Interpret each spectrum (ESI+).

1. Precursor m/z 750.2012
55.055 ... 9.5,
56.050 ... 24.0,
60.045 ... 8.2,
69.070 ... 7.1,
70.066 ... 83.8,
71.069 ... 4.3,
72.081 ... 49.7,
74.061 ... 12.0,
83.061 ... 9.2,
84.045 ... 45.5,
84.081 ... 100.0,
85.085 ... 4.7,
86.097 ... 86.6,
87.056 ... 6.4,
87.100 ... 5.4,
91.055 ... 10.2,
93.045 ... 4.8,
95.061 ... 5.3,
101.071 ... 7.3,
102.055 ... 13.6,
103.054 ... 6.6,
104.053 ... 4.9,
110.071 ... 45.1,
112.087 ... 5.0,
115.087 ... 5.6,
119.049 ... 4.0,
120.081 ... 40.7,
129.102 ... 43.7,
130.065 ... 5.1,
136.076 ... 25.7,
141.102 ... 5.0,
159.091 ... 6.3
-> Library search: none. Formula: undetermined. By mass alone: 136.076 C8H10NO+, 130.065 C9H8N+, 129.102 C6H13N2O+, 120.081 C8H10N+, 115.087 C5H11N2O+, 112.087 C5H10N3+, 110.071 C5H8N3+, 103.054 C8H7+, 102.055 C4H8NO2+, 101.071 C4H9N2O+, 95.061 C5H7N2+, 91.055 C7H7+, 86.097 C5H12N+, 84.081 C5H10N+, 84.045 C4H6NO+, 83.061 C4H7N2+, 74.061 C3H8NO+, 72.081 C4H10N+, 69.070 C5H9+. RT 6.1 min.

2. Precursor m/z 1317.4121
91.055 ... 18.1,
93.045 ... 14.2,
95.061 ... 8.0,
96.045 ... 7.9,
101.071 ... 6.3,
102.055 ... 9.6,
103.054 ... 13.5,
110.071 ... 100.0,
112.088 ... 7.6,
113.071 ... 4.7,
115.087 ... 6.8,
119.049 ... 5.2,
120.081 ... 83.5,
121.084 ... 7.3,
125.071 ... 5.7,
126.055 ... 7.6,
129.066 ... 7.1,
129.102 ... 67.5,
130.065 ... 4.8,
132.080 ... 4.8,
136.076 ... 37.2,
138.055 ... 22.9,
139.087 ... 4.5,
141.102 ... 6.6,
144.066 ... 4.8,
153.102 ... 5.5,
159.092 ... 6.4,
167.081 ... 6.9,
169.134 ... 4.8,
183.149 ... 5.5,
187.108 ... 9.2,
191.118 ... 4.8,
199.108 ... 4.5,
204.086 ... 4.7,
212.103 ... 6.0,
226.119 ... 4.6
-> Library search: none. Formula: undetermined. By mass alone: 167.081 C8H11N2O2+, 159.092 C10H11N2+, 141.102 C7H13N2O+, 138.055 C7H8NO2+, 136.076 C8H10NO+, 129.102 C6H13N2O+, 129.066 C5H9N2O2+, 126.055 C6H8NO2+, 125.071 C6H9N2O+, 120.081 C8H10N+, 115.087 C5H11N2O+, 110.071 C5H8N3+, 103.054 C8H7+, 102.055 C4H8NO2+, 101.071 C4H9N2O+, 96.045 C5H6NO+, 95.061 C5H7N2+, 93.045 C5H5N2+, 91.055 C7H7+. RT 6.2 min.

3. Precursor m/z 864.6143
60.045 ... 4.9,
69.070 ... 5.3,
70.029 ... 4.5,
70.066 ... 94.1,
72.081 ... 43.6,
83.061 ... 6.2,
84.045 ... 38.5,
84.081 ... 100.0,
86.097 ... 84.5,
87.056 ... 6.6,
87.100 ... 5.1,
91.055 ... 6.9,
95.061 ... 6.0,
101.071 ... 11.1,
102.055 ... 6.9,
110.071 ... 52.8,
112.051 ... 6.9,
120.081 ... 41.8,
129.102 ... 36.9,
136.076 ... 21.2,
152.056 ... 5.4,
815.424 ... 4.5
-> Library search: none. Formula: undetermined. By mass alone: 136.076 C8H10NO+, 129.102 C6H13N2O+, 120.081 C8H10N+, 112.051 C4H6N3O+, 110.071 C5H8N3+, 102.055 C4H8NO2+, 101.071 C4H9N2O+, 95.061 C5H7N2+, 91.055 C7H7+, 86.097 C5H12N+, 84.081 C5H10N+, 84.045 C4H6NO+, 72.081 C4H10N+, 70.066 C4H8N+, 69.070 C5H9+. RT 6.3 min.

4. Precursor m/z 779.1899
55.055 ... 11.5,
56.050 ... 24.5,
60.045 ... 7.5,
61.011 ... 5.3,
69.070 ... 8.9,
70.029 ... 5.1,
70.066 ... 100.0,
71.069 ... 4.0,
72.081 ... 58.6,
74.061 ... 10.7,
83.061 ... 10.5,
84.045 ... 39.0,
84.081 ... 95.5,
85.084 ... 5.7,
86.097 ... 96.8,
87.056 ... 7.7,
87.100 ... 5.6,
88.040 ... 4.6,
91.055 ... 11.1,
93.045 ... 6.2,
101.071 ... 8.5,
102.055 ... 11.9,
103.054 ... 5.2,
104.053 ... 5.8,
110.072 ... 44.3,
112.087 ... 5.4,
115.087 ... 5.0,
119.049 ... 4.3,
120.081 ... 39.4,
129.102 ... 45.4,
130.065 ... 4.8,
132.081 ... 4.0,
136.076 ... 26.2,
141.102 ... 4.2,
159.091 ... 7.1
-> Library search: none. Formula: undetermined. By mass alone: 159.091 C10H11N2+, 136.076 C8H10NO+, 129.102 C6H13N2O+, 120.081 C8H10N+, 115.087 C5H11N2O+, 112.087 C5H10N3+, 110.072 C5H8N3+, 103.054 C8H7+, 102.055 C4H8NO2+, 101.071 C4H9N2O+, 93.045 C5H5N2+, 91.055 C7H7+, 87.056 C3H7N2O+, 86.097 C5H12N+, 84.081 C5H10N+, 84.045 C4H6NO+, 83.061 C4H7N2+, 74.061 C3H8NO+, 72.081 C4H10N+. RT 6.1 min.

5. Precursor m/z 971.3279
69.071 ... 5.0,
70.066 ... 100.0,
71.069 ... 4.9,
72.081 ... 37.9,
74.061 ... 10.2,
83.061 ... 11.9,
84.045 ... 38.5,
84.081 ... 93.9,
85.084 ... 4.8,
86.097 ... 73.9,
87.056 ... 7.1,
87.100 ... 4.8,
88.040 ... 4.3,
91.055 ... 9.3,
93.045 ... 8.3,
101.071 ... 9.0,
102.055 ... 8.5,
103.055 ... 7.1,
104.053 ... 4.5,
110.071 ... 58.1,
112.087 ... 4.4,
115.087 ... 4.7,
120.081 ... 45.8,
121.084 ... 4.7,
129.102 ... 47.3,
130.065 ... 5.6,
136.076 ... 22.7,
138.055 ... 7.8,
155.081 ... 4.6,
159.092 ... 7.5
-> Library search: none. Formula: undetermined. By mass alone: 159.092 C10H11N2+, 138.055 C7H8NO2+, 136.076 C8H10NO+, 130.065 C9H8N+, 129.102 C6H13N2O+, 120.081 C8H10N+, 110.071 C5H8N3+, 103.055 C8H7+, 102.055 C4H8NO2+, 101.071 C4H9N2O+, 93.045 C5H5N2+, 91.055 C7H7+, 87.056 C3H7N2O+, 86.097 C5H12N+, 84.081 C5H10N+, 84.045 C4H6NO+, 83.061 C4H7N2+, 74.061 C3H8NO+, 72.081 C4H10N+, 70.066 C4H8N+. RT 6.2 min.

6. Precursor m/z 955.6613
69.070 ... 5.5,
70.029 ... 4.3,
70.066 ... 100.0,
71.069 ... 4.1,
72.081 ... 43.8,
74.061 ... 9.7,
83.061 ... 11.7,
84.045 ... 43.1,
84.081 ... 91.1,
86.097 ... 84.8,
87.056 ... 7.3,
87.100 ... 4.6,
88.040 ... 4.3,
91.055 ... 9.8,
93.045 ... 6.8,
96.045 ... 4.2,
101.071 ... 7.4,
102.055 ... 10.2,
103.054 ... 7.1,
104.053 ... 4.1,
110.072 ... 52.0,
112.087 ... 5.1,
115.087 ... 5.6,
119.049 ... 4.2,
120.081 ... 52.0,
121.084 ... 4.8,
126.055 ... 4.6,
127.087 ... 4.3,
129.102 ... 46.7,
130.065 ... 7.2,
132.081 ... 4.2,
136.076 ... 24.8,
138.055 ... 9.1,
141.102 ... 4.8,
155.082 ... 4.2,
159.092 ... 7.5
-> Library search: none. Formula: undetermined. By mass alone: 159.092 C10H11N2+, 138.055 C7H8NO2+, 136.076 C8H10NO+, 130.065 C9H8N+, 129.102 C6H13N2O+, 120.081 C8H10N+, 115.087 C5H11N2O+, 112.087 C5H10N3+, 110.072 C5H8N3+, 103.054 C8H7+, 102.055 C4H8NO2+, 101.071 C4H9N2O+, 93.045 C5H5N2+, 91.055 C7H7+, 87.056 C3H7N2O+, 86.097 C5H12N+, 84.081 C5H10N+, 84.045 C4H6NO+, 83.061 C4H7N2+, 74.061 C3H8NO+, 72.081 C4H10N+, 69.070 C5H9+. RT 6.1 min.

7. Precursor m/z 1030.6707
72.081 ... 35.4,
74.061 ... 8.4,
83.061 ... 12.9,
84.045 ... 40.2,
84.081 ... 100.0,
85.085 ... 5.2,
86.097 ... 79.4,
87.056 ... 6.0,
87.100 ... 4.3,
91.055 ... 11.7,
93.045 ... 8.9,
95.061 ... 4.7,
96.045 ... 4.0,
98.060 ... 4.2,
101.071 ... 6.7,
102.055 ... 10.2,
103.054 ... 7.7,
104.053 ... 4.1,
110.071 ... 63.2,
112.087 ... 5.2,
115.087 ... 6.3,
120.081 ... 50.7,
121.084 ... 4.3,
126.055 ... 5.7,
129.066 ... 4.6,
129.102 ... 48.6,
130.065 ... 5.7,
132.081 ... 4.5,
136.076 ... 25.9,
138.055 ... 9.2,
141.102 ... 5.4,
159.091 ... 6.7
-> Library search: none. Formula: undetermined. By mass alone: 159.091 C10H11N2+, 141.102 C7H13N2O+, 138.055 C7H8NO2+, 136.076 C8H10NO+, 130.065 C9H8N+, 129.102 C6H13N2O+, 126.055 C6H8NO2+, 120.081 C8H10N+, 115.087 C5H11N2O+, 112.087 C5H10N3+, 110.071 C5H8N3+, 103.054 C8H7+, 102.055 C4H8NO2+, 101.071 C4H9N2O+, 93.045 C5H5N2+, 91.055 C7H7+, 87.056 C3H7N2O+, 86.097 C5H12N+, 84.081 C5H10N+, 84.045 C4H6NO+, 83.061 C4H7N2+, 74.061 C3H8NO+, 72.081 C4H10N+. RT 6.2 min.

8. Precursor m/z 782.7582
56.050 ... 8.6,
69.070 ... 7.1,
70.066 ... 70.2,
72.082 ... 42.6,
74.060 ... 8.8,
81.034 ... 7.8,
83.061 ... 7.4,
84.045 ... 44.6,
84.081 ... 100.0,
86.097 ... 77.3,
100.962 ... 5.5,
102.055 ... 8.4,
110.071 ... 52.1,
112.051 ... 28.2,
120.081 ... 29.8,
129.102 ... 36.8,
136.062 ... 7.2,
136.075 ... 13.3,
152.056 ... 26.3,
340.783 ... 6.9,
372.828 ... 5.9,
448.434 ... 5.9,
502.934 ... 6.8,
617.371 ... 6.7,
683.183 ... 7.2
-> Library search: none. Formula: undetermined. By mass alone: 136.075 C8H10NO+, 136.062 C5H6N5+, 129.102 C6H13N2O+, 120.081 C8H10N+, 112.051 C4H6N3O+, 110.071 C5H8N3+, 102.055 C4H8NO2+, 86.097 C5H12N+, 84.081 C5H10N+, 84.045 C4H6NO+, 83.061 C4H7N2+, 81.034 C5H5O+, 74.060 C3H8NO+, 56.050 C3H6N+. RT 6.3 min.

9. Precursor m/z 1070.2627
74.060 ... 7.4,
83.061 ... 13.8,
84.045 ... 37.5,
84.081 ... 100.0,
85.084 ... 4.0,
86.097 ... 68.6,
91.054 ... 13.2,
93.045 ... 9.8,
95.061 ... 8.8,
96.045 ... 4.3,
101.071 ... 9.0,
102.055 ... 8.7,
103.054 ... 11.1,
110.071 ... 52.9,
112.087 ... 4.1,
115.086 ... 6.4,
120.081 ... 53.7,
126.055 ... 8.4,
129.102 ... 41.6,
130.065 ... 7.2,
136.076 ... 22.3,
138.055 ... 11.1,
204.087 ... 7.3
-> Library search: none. Formula: undetermined. By mass alone: 138.055 C7H8NO2+, 136.076 C8H10NO+, 130.065 C9H8N+, 129.102 C6H13N2O+, 126.055 C6H8NO2+, 120.081 C8H10N+, 115.086 C5H11N2O+, 110.071 C5H8N3+, 103.054 C8H7+, 102.055 C4H8NO2+, 101.071 C4H9N2O+, 95.061 C5H7N2+, 93.045 C5H5N2+, 91.054 C7H7+, 86.097 C5H12N+, 84.081 C5H10N+, 84.045 C4H6NO+, 83.061 C4H7N2+, 74.060 C3H8NO+. RT 6.2 min.

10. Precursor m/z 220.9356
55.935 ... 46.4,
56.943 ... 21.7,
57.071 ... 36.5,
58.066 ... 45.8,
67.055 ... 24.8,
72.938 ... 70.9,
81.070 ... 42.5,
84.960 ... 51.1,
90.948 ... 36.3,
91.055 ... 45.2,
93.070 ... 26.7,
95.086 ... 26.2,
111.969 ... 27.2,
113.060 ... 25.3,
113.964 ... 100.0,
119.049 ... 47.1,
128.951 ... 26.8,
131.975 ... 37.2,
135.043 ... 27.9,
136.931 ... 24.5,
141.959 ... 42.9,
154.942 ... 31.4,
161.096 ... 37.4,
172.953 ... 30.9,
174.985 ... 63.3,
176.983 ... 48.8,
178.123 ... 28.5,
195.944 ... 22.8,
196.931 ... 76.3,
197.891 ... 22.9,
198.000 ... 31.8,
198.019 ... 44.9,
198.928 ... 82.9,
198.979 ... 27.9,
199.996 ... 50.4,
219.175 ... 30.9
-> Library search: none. Formula: undetermined. RT 6.6 min.

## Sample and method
Source: Mus musculus
Acquired on: Q Exactive
Method: C8 column, positive mode, Q Exactive
Run type: standard
Title: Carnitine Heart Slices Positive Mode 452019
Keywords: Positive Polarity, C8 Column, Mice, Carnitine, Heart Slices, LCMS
